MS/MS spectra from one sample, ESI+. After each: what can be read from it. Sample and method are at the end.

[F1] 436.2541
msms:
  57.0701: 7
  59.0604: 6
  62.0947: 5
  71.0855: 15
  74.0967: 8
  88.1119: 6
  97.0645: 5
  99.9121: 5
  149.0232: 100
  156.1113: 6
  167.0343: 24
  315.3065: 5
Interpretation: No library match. No formula scored well. Small ions: 97.0645 C6H9O+, 88.1119 C5H14N+, 74.0967 C4H12N+, 71.0855 C5H11+, 59.0604 C2H7N2+, 57.0701 C4H9+. The spectrum may be mixed. Retention 5.8 min. Energy setting: 30.

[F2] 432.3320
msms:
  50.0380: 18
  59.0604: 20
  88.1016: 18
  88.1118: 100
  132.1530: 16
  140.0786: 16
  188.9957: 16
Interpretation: The ion is C23H46NO6+. This scan alone may not settle the call. Much of the strong signal is not assigned to this ion. The spectrum may be mixed. Retention 5.9 min. Energy setting: 30.

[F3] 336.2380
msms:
  80.0871: 58
  88.9739: 68
  97.0649: 76  # C6H9O+
  101.0597: 100  # C5H9O2+
  115.0755: 90  # C6H11O2+
  166.0443: 72
  286.1169: 61
Interpretation: Best ion formula, uncertain: C16H34NO6+. The spectrum may be mixed. Retention 5.9 min. Energy setting: 30.

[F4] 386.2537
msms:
  88.1118: 100  # C5H14N+
  102.1277: 24  # C6H16N+
  104.9633: 21
  225.8841: 24
Interpretation: Best ion formula, uncertain: C20H36NO6+. This scan alone may not settle the call. The spectrum may be mixed. Retention 5.9 min. Energy setting: 30.

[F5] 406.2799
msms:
  88.1122: 100  # C5H14N+
  91.1100: 44
  123.0807: 64  # C8H11O+
  376.9935: 41
Interpretation: Best ion formula, uncertain: C20H40NO7+. This scan alone may not settle the call. The spectrum may be mixed. Retention 5.9 min. Energy setting: 30.

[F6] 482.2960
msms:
  88.1117: 28
  89.0596: 67  # C4H9O2+
  97.0646: 31  # C6H9O+
  99.0442: 35  # C5H7O2+
  127.1683: 26
  133.0861: 100  # C6H13O3+
  207.0276: 23  # C10H7O5+
  270.0877: 27
Interpretation: The ion is C22H44NO10+. This scan alone may not settle the call. The spectrum may be mixed. Retention 5.9 min. Energy setting: 30.

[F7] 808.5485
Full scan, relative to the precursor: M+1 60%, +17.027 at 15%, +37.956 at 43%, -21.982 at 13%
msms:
  86.0966: 2
  184.0732: 100  # C5H15NO4P+
  625.4736: 3
  808.5440: 4  # C45H79NO9P+ precursor
Interpretation: Best ion formula, uncertain: C45H79NO9P+. Retention 5.9 min. Energy setting: 30.

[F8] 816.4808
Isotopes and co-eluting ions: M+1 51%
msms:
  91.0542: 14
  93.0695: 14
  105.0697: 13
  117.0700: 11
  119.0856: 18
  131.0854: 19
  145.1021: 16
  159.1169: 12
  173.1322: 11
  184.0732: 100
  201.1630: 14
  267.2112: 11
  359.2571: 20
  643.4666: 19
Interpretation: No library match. No formula scored well. Small ions: 173.1322 C13H17+, 159.1169 C12H15+, 131.0854 C10H11+, 119.0856 C9H11+, 117.0700 C9H9+, 105.0697 C8H9+, 93.0695 C7H9+, 91.0542 C7H7+. Retention 5.8 min. Energy setting: 30.

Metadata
Species: Caenorhabditis elegans
Acquired on: Thermo Orbitrap ID-X Tribrid
Medium: NGM plates with OP50, 51 mM NaCl
Genotype: wild type
Material: whole worms (day 1 adults)
Time: day 1 adult
Method: positive mode lipidomics, C18
Sample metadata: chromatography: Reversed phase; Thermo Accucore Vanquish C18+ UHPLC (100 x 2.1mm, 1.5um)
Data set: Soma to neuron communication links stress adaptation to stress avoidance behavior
